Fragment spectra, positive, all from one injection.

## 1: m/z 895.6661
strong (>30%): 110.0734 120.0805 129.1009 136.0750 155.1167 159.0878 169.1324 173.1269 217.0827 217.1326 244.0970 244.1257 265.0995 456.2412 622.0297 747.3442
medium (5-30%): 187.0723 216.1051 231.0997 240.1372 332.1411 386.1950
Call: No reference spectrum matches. No confident formula. By mass alone: 120.0805 C8H10N+. Often a marker: 120.0805 (phenylalanine immonium); isomers are possible. Elutes at 481 s.

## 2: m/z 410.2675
strong (>30%): 238.2514 [C16H32N+]
medium (5-30%): 97.1048 121.1027 136.9316 143.0841 [C11H11+] 152.9497 155.0091 [C3H8O5P+] 173.0079 180.9779 186.1106 [C9H16NO3+] 198.0557 203.1275 228.0959 230.0002 239.2561 241.8548 256.2633 [C16H34NO+] 307.9424 336.2310 [C16H35NO4P+] 397.9825 403.7453 410.2618 [C19H41NO6P+ (precursor)]
Call: A weak lead: LPE O-14:1, C19H40NO6P, [M+H]+. This scan alone may not settle the call. Elutes at 488 s.

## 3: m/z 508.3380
strong (>30%): 184.0736
medium (5-30%): 112.0516 125.0033 131.0507 137.1107 149.0852 222.0037 245.1207 264.8731 269.1475 278.9067 289.1553 [C14H26O4P+] 311.0965 349.0802 350.0688 353.3605 405.0201 427.0458 432.2620 443.1953 448.1049 473.2002
Call: Best ion formula, uncertain: C25H51NO7P+. Class: Glycerophospholipids. Elutes at 509 s.

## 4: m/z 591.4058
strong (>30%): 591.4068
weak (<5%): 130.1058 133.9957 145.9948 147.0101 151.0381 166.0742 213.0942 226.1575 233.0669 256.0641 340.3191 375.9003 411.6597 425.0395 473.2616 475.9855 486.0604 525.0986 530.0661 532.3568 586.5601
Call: Best ion formula, uncertain: C29H60NaO10+. Another ion of the same compound would help confirm this. Elutes at 540 s.

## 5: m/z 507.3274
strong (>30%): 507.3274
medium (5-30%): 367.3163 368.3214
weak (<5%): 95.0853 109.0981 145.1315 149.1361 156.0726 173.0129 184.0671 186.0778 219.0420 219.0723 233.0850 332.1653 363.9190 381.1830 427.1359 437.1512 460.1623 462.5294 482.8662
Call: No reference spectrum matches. No confident formula. By mass alone: 95.0853 C7H11+. Elutes at 573 s.

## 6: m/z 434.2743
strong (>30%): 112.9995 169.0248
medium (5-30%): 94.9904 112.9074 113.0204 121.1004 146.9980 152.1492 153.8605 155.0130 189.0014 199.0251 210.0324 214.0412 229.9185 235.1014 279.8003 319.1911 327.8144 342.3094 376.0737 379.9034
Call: Best ion formula, uncertain: C22H42O6P+. What was isolated is the M+1 isotope of that ion. Elutes at 598 s.

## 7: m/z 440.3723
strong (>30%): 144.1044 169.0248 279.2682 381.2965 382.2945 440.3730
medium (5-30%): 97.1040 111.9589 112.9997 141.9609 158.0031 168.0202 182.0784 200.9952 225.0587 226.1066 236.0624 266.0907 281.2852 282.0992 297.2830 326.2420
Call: Best ion formula, uncertain: C26H50NO4+. Much of the strong signal is not assigned to this ion. Elutes at 604 s.

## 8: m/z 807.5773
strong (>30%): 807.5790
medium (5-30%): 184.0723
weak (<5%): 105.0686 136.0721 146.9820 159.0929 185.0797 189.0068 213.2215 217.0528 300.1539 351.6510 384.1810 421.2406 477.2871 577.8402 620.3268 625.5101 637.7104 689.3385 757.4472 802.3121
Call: Best ion formula, uncertain: C46H81NO8P+. What was isolated is the M+1 isotope of that ion. Elutes at 668 s.

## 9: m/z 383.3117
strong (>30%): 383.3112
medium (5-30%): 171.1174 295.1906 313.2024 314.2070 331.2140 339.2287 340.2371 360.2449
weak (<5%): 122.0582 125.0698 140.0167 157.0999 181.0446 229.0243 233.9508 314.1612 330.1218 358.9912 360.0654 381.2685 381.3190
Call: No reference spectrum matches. No confident formula. By mass alone: 171.1174 C13H15+. Elutes at 682 s.

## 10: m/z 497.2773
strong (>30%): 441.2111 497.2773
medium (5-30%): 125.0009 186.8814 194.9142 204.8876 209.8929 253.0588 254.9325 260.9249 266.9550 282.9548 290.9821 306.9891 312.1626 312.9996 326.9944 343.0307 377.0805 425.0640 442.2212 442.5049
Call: The ion is C28H43NaO4P+. Another ion of the same compound would help confirm this. Much of the strong signal is not assigned to this ion. Elutes at 683 s.

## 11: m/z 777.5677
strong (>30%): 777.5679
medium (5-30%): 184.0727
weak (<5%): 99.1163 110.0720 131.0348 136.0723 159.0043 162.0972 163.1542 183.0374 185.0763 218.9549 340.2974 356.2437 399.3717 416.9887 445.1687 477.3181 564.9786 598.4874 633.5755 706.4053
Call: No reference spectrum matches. No confident formula. By mass alone: 163.1542 C6H19N4O+, 99.1163 C7H15+. Elutes at 698 s.

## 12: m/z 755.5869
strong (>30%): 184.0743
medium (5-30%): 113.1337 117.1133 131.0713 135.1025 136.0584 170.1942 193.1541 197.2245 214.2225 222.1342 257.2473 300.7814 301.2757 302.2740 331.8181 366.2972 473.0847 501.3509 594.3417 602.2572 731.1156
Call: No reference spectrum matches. No confident formula. By mass alone: 117.1133 C4H13N4+. Elutes at 701 s.

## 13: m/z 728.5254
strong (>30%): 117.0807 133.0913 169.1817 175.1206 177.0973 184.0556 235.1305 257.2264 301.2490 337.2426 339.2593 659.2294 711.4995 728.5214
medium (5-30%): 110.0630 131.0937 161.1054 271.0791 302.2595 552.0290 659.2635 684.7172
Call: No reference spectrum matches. No confident formula. Mass differences fit NH3 to 711.4995. Elutes at 707 s.

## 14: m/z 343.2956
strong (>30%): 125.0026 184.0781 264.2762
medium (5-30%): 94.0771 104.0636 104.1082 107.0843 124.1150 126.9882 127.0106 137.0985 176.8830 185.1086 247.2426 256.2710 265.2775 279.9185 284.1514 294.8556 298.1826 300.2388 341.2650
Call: Best ion formula, uncertain: C22H40NaO+. Another ion of the same compound would help confirm this. Much of the strong signal is not assigned to this ion. Elutes at 758 s.

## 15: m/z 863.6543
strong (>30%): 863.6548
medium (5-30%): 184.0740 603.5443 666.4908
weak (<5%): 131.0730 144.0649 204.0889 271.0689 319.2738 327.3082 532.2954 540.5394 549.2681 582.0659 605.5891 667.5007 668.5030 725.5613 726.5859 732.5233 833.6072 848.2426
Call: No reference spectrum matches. No confident formula. By mass alone: 144.0649 C6H10NO3+. Elutes at 762 s.

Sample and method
Source: Homo sapiens
Mass spectrometer: maXis
Study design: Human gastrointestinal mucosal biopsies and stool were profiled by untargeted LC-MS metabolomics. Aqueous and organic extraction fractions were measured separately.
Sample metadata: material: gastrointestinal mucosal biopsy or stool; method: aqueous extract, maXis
Dataset: Human dataset
MassIVE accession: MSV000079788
